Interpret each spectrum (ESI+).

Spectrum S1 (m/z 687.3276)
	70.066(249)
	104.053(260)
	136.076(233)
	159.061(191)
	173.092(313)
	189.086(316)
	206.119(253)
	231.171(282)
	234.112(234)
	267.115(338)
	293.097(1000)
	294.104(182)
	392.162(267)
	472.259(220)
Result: By mass alone: 173.092 C7H13N2O3+, 136.076 C8H10NO+. tR 3.4 min.

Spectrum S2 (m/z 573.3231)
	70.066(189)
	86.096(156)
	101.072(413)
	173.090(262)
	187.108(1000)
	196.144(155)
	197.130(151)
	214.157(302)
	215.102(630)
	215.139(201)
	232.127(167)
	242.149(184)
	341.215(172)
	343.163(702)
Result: C25H45N6O9+; most likely C25H44N6O9 as [M+H]+. No structure assigned. Confidence 0.88. tR 3.3 min.
Assigned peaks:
  70.066 C4H8N+
  101.072 C4H9N2O+
  187.108 C8H15N2O3+
  196.144 C10H18N3O+
  215.102 C7H13N5O3+•
  215.139 C10H19N2O3+
  242.149 C9H18N6O2+•
  341.215 C11H29N6O6+
  343.163 C14H23N4O6+
Structure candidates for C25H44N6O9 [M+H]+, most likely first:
  CC(C)CC(NC(=O)C(CCC(N)=O)NC(=O)C(NC(=O)C(N)CC(=O)O)C(C)C)C(=O)NC(C(=O)O)C(C)C (in silico), p=0.07
  CCC(C)C(NC(=O)C(CCC(N)=O)NC(=O)C(NC(=O)C(N)CC(=O)O)C(C)C)C(=O)NC(C(=O)O)C(C)C (in silico), p=0.04
  something else, p=0.89

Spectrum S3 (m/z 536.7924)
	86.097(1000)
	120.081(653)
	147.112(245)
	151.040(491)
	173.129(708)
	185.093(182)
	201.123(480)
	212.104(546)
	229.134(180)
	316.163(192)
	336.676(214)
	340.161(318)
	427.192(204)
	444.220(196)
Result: By mass alone: 173.129 C8H17N2O2+, 120.081 C8H10N+, 86.097 C5H12N+. tR 3.4 min.

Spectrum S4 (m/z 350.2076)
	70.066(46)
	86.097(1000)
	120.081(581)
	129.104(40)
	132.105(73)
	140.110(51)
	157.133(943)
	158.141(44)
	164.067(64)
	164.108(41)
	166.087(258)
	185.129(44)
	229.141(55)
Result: Likely Ile-Ala-Phe, CCC(C)C(N)C(=O)NC(C)C(=O)NC(Cc1ccccc1)C(=O)O or a close isomer (C18H27N3O4, [M+H]+). Confidence 0.71. tR 3.5 min.
Assigned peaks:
  70.066 C4H8N+
  86.097 C5H12N+
  120.081 C8H10N+
  157.133 C8H17N2O+
  164.067 C4H10N3O4+
  164.108 C10H14NO+
  166.087 C9H12NO2+
  185.129 C9H17N2O2+
Structure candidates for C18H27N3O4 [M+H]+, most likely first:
  Ile-Ala-Phe, CCC(C)C(N)C(=O)NC(C)C(=O)NC(Cc1ccccc1)C(=O)O, p=0.71
  Leu-Ala-Phe, CC(C)CC(N)C(=O)NC(C)C(=O)NC(Cc1ccccc1)C(=O)O, p=0.06
  something else, p=0.23

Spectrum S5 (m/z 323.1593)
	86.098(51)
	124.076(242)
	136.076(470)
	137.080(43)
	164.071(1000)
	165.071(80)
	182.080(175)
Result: Ion formula C16H23N2O5+; adduct and structure open. A better scan would help confirm this. Confidence 0.94. tR 3.3 min.
Assigned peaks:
  124.076 C7H10NO+
  136.076 C8H10NO+
  164.071 C9H10NO2+

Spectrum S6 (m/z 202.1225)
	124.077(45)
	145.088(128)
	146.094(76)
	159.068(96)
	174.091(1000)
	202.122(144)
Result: Best ion formula, uncertain: C13H16NO+. This spectrum alone may not be enough to confirm it. Confidence 0.84. tR 3.4 min.
Assigned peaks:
  174.091 C11H12NO+
  202.122 C13H16NO+ (precursor)
Structure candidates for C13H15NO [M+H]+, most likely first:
  6-ethoxy-2,4-dimethylquinoline, CCOc1ccc2nc(C)cc(C)c2c1, p=0.47
  something else, p=0.53

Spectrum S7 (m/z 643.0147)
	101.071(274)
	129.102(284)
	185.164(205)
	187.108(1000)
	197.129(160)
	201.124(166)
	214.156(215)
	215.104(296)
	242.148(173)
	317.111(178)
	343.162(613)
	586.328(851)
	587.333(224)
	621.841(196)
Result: By mass alone: 129.102 C6H13N2O+, 101.071 C4H9N2O+. tR 3.5 min.

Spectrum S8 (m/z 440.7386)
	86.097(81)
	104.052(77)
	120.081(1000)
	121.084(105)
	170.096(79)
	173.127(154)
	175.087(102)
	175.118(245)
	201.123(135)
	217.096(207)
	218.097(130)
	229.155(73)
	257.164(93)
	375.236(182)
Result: By mass alone: 120.081 C8H10N+, 86.097 C5H12N+. tR 3.5 min.

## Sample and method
Species: Acinonyx jubatus
Instrument: maXis
Health: healthy
Material: feces
Treatment: original diet (Special Beef)
Method: C18 positive ESI maXis
Title: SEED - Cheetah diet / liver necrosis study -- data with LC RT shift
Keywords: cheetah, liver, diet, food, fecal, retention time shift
